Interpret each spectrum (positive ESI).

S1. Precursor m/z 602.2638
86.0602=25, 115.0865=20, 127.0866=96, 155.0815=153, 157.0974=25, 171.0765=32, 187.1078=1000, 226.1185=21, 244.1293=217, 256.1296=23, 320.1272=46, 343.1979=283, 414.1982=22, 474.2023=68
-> Small ions: 155.0815 C7H11N2O2+, 127.0866 C6H11N2O+. tR 0.6 min.

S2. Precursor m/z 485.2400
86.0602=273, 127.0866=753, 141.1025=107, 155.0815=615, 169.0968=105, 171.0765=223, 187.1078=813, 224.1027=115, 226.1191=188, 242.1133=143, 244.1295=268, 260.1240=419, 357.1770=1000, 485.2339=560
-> Ranked ion formulas (unconfirmed): C25H33N4O6+ (94% of fragment height). Top candidate: [M+H]+ of C25H32N4O6. Under C25H33N4O6+: peaks explained: 357.1770 C15H25N4O6+, 260.1240 C10H18N3O5+, 244.1295 C10H18N3O4+, 242.1133 C10H16N3O4+, 226.1191 C10H16N3O3+, 224.1027 C10H14N3O3+, 187.1078 C8H15N2O3+, 171.0765 C7H11N2O3+, 169.0968 C8H13N2O2+, 155.0815 C7H11N2O2+, 141.1025 C7H13N2O+, 127.0866 C6H11N2O+, 86.0602 C4H8NO+. tR 0.6 min.

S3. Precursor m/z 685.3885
127.0865=62 C6H11N2O+, 155.0815=103 C7H11N2O2+, 187.1077=1000 C8H15N2O3+, 244.1291=201 C10H18N3O4+, 254.1499=23, 343.1978=418 C15H27N4O5+
-> Best ion formula, uncertain: C30H53N8O10+. tR 0.6 min.
Ranked candidates for C15H26N4O5 [2M+H]+: CC(NC(=O)C1CCCN1C(=O)CNC(=O)C(N)C(C)C)C(=O)O (in silico) 22%; something else 78%

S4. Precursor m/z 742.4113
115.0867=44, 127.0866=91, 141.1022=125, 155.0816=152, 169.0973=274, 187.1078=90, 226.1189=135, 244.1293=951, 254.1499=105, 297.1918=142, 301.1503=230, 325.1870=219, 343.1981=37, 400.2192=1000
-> Small ions: 169.0973 C8H13N2O2+, 155.0816 C7H11N2O2+, 141.1022 C7H13N2O+, 127.0866 C6H11N2O+. tR 0.6 min.

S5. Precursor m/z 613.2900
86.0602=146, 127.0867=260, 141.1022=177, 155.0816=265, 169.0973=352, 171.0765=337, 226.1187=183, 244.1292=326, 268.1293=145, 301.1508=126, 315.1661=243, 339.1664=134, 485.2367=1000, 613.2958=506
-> Small ions: 171.0765 C7H11N2O3+, 169.0973 C8H13N2O2+, 155.0816 C7H11N2O2+, 141.1022 C7H13N2O+, 127.0867 C6H11N2O+, 86.0602 C4H8NO+. tR 0.6 min.

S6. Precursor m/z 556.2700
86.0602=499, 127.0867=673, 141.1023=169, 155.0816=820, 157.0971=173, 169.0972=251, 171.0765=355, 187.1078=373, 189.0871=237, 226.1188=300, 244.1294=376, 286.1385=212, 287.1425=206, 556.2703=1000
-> Small ions: 171.0765 C7H11N2O3+, 169.0972 C8H13N2O2+, 157.0971 C7H13N2O2+, 155.0816 C7H11N2O2+, 141.1023 C7H13N2O+, 127.0867 C6H11N2O+, 86.0602 C4H8NO+. tR 0.6 min.

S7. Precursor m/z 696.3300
86.0601=106 C4H8NO+, 115.0866=129 C5H11N2O+, 127.0865=1000 C6H11N2O+, 155.0815=442 C7H11N2O2+, 171.0765=128 C7H11N2O3+, 226.1186=303 C10H16N3O3+, 250.1184=122 C12H16N3O3+, 268.1291=119 C12H18N3O4+, 355.1611=68, 372.1875=237, 542.2570=225 C22H36N7O9+, 550.2609=78 C24H36N7O8+, 639.3093=75 C27H43N8O10+, 696.3312=741 precursor
-> C29H46N9O11+; most likely C29H45N9O11 as [M+H]+. No structure assigned. tR 0.6 min.
Ranked candidates for C29H45N9O11 [M+H]+: CC(NC(=O)CNC(=O)C(CCC(N)=O)NC(=O)C1CCCN1C(=O)CNC(=O)C1CC(O)CN1C(=O)C1CCCN1C(=O)CN)C(=O)O (in silico) 21%; something else 79%

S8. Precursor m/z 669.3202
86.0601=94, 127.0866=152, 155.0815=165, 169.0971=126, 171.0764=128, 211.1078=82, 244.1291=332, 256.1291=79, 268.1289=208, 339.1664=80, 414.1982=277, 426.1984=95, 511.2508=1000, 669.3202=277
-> Ranked ion formulas (unconfirmed): C28H45N8O11+ (100% of fragment height). Small ions: 171.0764 C7H11N2O3+, 169.0971 C8H13N2O2+, 155.0815 C7H11N2O2+, 127.0866 C6H11N2O+, 86.0601 C4H8NO+. tR 0.6 min.

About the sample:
Sample origin: Pseudomonas sp. 1606
Mass spectrometer: Q Exactive
Preparation in this study: Bacteria grown on solid KB agar; agar extracts analysed by LC-MS/MS on a Q Exactive.
Sample: time: 48 h
Study: Pseud Bac interaction
Accession: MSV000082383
